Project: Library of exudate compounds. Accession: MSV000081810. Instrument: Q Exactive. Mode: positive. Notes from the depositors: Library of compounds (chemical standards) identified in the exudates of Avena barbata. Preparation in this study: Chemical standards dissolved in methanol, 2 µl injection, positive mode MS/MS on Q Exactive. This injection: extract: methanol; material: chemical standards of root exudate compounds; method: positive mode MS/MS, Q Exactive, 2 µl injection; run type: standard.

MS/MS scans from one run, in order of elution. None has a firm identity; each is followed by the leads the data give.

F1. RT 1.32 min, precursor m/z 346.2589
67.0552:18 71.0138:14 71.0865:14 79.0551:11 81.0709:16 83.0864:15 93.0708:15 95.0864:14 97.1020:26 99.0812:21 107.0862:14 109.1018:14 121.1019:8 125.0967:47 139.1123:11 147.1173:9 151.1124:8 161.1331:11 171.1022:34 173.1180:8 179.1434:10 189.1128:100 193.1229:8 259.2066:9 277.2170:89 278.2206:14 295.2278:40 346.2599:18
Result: Small ions: 173.1180 C9H17O3+, 171.1022 C9H15O3+, 161.1331 C12H17+, 139.1123 C9H15O+, 125.0967 C8H13O+, 121.1019 C9H13+, 109.1018 C8H13+, 107.0862 C8H11+, 99.0812 C6H11O+, 97.1020 C7H13+, 95.0864 C7H11+, 93.0708 C7H9+, 83.0864 C6H11+, 79.0551 C6H7+.

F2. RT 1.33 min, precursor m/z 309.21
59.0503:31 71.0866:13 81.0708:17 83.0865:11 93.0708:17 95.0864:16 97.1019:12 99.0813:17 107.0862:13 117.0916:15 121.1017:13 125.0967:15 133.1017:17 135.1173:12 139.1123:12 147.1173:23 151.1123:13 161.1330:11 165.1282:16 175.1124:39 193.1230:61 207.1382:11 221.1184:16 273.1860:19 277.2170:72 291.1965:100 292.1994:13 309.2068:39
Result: Small ions: 161.1330 C12H17+, 147.1173 C11H15+, 135.1173 C10H15+, 133.1017 C10H13+, 121.1017 C9H13+, 117.0916 C6H13O2+, 107.0862 C8H11+, 99.0813 C6H11O+, 97.1019 C7H13+, 95.0864 C7H11+, 93.0708 C7H9+, 83.0865 C6H11+, 81.0708 C6H9+.

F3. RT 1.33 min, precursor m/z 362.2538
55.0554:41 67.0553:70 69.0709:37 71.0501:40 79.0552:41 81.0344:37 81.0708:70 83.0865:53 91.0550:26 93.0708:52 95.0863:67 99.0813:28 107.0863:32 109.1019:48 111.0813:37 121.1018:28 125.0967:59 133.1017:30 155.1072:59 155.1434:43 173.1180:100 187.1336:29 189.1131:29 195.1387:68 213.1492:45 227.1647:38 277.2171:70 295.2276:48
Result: Small ions: 173.1180 C9H17O3+, 155.1434 C10H19O+, 155.1072 C9H15O2+, 133.1017 C10H13+, 125.0967 C8H13O+, 121.1018 C9H13+, 111.0813 C7H11O+, 109.1019 C8H13+, 107.0863 C8H11+, 99.0813 C6H11O+, 95.0863 C7H11+, 93.0708 C7H9+, 91.0550 C7H7+, 81.0708 C6H9+, 81.0344 C5H5O+. Commonly read as 91.0550 (benzyl or tropylium), though other structures fit.

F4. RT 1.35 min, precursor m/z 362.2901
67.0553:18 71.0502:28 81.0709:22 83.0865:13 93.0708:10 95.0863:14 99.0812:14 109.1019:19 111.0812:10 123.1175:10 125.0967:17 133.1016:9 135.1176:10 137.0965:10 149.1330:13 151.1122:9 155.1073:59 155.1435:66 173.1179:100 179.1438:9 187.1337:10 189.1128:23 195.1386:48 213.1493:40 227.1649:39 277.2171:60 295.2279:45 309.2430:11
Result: Small ions: 173.1179 C9H17O3+, 155.1435 C10H19O+, 155.1073 C9H15O2+, 151.1122 C10H15O+, 149.1330 C11H17+, 137.0965 C9H13O+, 135.1176 C10H15+, 133.1016 C10H13+, 125.0967 C8H13O+, 123.1175 C9H15+, 111.0812 C7H11O+, 109.1019 C8H13+, 99.0812 C6H11O+, 95.0863 C7H11+, 93.0708 C7H9+.

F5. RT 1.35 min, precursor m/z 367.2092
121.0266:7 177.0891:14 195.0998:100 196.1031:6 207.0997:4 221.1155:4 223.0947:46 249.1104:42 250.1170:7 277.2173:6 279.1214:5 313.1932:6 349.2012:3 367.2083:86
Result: Unknown.

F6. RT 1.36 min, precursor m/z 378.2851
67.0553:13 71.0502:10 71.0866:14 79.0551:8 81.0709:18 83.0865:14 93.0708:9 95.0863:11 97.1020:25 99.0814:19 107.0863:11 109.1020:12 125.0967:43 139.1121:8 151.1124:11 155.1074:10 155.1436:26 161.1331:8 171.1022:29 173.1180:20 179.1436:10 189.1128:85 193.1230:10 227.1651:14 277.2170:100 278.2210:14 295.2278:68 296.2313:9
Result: Small ions: 173.1180 C9H17O3+, 171.1022 C9H15O3+, 161.1331 C12H17+, 155.1436 C10H19O+, 155.1074 C9H15O2+, 151.1124 C10H15O+, 139.1121 C9H15O+, 125.0967 C8H13O+, 109.1020 C8H13+, 107.0863 C8H11+, 99.0814 C6H11O+, 97.1020 C7H13+, 95.0863 C7H11+, 93.0708 C7H9+, 79.0551 C6H7+.

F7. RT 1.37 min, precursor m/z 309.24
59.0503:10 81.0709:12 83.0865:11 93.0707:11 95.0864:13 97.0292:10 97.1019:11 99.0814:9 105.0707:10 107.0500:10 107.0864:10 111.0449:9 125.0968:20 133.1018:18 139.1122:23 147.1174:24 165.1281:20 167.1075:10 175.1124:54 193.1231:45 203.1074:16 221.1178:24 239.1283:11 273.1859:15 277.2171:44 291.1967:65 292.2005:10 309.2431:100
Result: Small ions: 107.0864 C8H11+, 107.0500 C7H7O+, 105.0707 C8H9+, 99.0814 C6H11O+, 97.1019 C7H13+, 97.0292 C5H5O2+, 95.0864 C7H11+, 93.0707 C7H9+.

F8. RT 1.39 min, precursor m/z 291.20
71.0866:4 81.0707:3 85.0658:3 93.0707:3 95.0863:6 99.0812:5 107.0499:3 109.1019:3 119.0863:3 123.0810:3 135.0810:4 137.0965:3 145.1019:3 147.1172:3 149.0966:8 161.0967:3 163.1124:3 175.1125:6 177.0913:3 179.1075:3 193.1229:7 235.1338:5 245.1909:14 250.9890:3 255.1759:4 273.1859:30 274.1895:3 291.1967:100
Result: Small ions: 99.0812 C6H11O+, 81.0707 C6H9+.
